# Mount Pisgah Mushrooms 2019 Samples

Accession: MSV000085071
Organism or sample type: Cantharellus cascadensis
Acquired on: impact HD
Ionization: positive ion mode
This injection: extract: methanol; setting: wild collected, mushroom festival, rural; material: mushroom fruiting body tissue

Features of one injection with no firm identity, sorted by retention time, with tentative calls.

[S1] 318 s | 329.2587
+ (below 10%) at m/z 173.098; 123.094; 173.135; 183.119; 121.077; 71.020; 93.044 [C5H5N2+]; 159.080 [C11H11O+ (loss of C10H22N2)]; 79.027; 105.045 [C6H5N2+]; 124.061.
++ (10-40%) at m/z 141.069 [C11H9+ (loss of C10H24N2O)]; 81.042; 141.106; 155.086 [C12H11+ (loss of C9H22N2O)]; 71.056.
+++ (above 40% of base peak) at m/z 95.060 [C5H7N2+]; 123.057.
Result: Tentatively Stanozolol, CC12Cc3c[nH]nc3CC1CCC1C2CCC2(C)C1CCC2(C)O (C21H32N2O, [M+H]+). This scan alone may not settle the call.
Structure candidates for C21H32N2O [M+H]+, most likely first: Stanozolol, CC12Cc3c[nH]nc3CC1CCC1C2CCC2(C)C1CCC2(C)O: 0.55; something else: 0.45

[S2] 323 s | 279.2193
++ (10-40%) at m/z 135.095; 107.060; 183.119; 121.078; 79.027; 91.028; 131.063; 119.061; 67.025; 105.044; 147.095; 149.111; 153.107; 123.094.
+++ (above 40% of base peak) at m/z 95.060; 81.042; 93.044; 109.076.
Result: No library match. Formula: undetermined. Low-mass fragments fit 109.076 C6H9N2+, 107.060 C6H7N2+, 105.044 C6H5N2+.

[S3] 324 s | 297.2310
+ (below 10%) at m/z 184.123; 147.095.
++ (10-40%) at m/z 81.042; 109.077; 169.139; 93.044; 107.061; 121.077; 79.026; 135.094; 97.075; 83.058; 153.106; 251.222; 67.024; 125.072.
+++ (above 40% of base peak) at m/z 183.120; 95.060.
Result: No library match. Formula: undetermined. Low-mass fragments fit 109.077 C6H9N2+, 107.061 C6H7N2+, 97.075 C5H9N2+, 95.060 C5H7N2+, 93.044 C5H5N2+.

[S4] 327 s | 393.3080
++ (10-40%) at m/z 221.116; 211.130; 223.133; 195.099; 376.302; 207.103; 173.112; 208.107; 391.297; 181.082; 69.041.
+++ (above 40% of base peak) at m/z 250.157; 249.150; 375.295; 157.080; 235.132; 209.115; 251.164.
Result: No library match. Formula: undetermined. Precursor loses H2O to 375.295.

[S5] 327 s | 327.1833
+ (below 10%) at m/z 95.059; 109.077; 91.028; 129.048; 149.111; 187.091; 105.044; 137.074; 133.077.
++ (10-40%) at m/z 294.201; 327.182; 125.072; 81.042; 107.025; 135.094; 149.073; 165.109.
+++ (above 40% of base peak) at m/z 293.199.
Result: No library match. Formula: undetermined. Low-mass fragments fit 109.077 C6H9N2+, 105.044 C6H5N2+, 91.028 C5H3N2+.

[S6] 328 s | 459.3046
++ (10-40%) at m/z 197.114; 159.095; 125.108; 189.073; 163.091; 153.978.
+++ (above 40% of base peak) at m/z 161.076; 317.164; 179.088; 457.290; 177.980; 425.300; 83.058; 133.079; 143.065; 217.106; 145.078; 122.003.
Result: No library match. Formula: undetermined.

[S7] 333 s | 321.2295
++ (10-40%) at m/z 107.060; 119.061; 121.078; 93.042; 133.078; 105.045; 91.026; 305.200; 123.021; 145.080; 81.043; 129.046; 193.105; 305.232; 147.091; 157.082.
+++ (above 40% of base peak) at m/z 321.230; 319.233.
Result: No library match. Formula: undetermined. Low-mass fragments fit 147.091 C9H11N2+, 107.060 C6H7N2+.

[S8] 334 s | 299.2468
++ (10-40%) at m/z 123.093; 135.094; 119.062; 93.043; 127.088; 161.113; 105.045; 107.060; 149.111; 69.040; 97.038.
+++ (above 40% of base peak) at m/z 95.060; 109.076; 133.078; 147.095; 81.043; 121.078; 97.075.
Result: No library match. Formula: undetermined. Low-mass fragments fit 109.076 C6H9N2+, 107.060 C6H7N2+, 105.045 C6H5N2+, 95.060 C5H7N2+.

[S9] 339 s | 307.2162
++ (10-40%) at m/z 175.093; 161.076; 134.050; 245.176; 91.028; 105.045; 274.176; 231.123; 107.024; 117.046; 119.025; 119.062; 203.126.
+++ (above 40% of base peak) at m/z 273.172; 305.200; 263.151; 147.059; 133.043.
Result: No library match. Formula: undetermined. Low-mass fragments fit 105.045 C6H5N2+.

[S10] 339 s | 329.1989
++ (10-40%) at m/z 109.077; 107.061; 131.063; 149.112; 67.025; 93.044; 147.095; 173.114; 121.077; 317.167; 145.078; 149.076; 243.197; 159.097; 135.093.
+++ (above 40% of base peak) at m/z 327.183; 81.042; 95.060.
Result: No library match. Formula: undetermined. Precursor loses C3H2O3 to 243.197. Low-mass fragments fit 109.077 C6H9N2+, 107.061 C6H7N2+, 95.060 C5H7N2+, 93.044 C5H5N2+.

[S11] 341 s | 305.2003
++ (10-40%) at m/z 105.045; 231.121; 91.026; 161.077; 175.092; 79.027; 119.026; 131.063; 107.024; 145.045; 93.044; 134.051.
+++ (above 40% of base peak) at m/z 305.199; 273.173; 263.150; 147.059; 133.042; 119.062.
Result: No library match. Formula: undetermined. Precursor loses CH4O to 273.173. Low-mass fragments fit 105.045 C6H5N2+, 93.044 C5H5N2+.

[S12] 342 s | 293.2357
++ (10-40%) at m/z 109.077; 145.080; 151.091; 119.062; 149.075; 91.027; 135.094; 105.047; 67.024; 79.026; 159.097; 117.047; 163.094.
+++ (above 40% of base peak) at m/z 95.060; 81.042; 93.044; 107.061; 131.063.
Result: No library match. Formula: undetermined. Low-mass fragments fit 93.044 C5H5N2+.

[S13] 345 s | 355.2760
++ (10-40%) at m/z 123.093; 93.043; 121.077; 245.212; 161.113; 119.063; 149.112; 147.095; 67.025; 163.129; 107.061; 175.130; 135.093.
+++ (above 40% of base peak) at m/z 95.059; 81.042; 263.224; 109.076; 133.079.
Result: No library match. Formula: undetermined. Low-mass fragments fit 109.076 C6H9N2+, 107.061 C6H7N2+.

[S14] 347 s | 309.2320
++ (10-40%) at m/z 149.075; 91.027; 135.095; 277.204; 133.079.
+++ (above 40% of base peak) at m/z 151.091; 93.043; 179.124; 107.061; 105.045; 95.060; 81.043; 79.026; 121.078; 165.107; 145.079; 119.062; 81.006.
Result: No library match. Formula: undetermined. Precursor loses CH4O to 277.204. Low-mass fragments fit 107.061 C6H7N2+, 105.045 C6H5N2+, 95.060 C5H7N2+.

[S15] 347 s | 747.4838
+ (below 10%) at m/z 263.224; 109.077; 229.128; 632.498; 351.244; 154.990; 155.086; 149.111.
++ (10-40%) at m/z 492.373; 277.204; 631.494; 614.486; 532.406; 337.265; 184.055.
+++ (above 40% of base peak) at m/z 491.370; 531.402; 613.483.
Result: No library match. Formula: undetermined. Low-mass fragments fit 155.086 C12H11+, 109.077 C6H9N2+.

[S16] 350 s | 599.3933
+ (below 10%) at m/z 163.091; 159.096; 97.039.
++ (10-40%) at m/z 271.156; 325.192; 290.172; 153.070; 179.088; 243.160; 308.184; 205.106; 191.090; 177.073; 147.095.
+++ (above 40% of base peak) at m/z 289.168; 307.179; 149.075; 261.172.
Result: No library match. Formula: undetermined. Low-mass fragments fit 97.039 C4H5N2O+.

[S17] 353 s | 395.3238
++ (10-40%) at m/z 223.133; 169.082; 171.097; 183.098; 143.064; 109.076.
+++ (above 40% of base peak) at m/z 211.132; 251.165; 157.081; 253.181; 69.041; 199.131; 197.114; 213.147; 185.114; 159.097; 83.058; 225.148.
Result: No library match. Formula: undetermined. Low-mass fragments fit 109.076 C6H9N2+.

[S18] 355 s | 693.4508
+ (below 10%) at m/z 613.483 [C39H65O5+ (loss of HPO3)]; 597.481; 540.447; 691.475; 154.989 [C6H4O3P+]; 600.505; 675.439 [C39H64O7P+ (loss of H2O)]; 522.432; 337.259; 95.059; 614.489; 503.421 [C29H60O4P+ (loss of C10H6O4)].
++ (10-40%) at m/z 599.502; 539.445; 521.433.
+++ (above 40% of base peak) at m/z 693.450 [precursor]; 595.471 [C39H63O4+ (loss of H3PO4)]; 596.475.
Result: Ion C39H66O8P+, likely [M+H]+ of C39H65O8P; structure open. This scan alone may not settle the call.

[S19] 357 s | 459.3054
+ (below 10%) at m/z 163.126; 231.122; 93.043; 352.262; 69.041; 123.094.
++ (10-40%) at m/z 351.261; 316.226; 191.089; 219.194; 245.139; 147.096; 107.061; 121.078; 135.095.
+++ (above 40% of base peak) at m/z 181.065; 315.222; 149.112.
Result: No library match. Formula: undetermined. Low-mass fragments fit 107.061 C6H7N2+.

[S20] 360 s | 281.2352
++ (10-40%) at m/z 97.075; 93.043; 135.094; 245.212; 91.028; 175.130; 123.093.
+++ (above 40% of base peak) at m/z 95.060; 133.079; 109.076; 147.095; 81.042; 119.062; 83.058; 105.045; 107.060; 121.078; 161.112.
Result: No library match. Formula: undetermined. Low-mass fragments fit 109.076 C6H9N2+, 107.060 C6H7N2+.

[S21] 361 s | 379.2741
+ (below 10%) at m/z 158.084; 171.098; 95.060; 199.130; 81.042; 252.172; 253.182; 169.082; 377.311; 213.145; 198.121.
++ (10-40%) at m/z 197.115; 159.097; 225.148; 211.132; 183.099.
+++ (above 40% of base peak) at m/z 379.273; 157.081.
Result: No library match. Formula: undetermined. Low-mass fragments fit 95.060 C5H7N2+.

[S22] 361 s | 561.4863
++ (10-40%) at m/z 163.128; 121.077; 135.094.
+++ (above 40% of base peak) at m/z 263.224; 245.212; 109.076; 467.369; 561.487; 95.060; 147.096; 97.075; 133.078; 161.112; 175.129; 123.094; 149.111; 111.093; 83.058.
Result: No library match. Formula: undetermined. Low-mass fragments fit 111.093 C6H11N2+, 109.076 C6H9N2+, 97.075 C5H9N2+, 95.060 C5H7N2+.

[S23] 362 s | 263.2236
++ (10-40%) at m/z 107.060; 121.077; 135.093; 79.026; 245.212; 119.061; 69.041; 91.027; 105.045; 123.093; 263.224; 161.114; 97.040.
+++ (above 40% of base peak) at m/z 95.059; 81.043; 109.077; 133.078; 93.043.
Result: Tentative composition C14H31O4+. Possibly formed in the source. Much of the strong signal is not assigned to this ion.

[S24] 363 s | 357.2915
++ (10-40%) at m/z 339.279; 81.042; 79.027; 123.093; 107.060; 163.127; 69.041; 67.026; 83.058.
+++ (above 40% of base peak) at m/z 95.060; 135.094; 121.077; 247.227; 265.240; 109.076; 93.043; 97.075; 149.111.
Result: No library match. Formula: undetermined. Precursor loses H2O to 339.279. Low-mass fragments fit 109.076 C6H9N2+, 107.060 C6H7N2+, 95.060 C5H7N2+.

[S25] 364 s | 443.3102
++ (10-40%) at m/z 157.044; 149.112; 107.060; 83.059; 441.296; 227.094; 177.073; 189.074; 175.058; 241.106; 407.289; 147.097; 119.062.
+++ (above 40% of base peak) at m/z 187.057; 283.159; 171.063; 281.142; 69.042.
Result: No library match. Formula: undetermined. Precursor loses 2 H2O to 407.289. Low-mass fragments fit 107.060 C6H7N2+.
